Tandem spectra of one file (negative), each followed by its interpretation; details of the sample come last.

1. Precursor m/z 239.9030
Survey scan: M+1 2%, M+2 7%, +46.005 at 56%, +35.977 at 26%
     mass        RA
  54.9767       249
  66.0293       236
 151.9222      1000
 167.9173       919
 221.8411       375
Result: Likely inorganic or metal-containing ion. A better scan would help confirm this. Confidence 0.78. Elutes at 814 s. Collision energy 35.

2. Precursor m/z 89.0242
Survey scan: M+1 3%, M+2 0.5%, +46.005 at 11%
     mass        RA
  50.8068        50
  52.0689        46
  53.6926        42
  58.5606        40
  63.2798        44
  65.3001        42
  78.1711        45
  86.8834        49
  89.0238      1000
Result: Ion formula probably C3H5O3-. A better scan would help confirm this. Elutes at 813 s. Collision energy 35.

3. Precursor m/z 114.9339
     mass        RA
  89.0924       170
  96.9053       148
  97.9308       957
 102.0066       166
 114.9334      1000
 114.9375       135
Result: Likely inorganic or metal-containing ion. Confidence 0.65. Elutes at 814 s. Collision energy 35.

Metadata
Source: Homo sapiens
Instrument: Thermo Fusion Tribrid Orbitrap
Treatment: before FMT-AID
Clinical group: ulcerative colitis
Material: colon biopsy
Sample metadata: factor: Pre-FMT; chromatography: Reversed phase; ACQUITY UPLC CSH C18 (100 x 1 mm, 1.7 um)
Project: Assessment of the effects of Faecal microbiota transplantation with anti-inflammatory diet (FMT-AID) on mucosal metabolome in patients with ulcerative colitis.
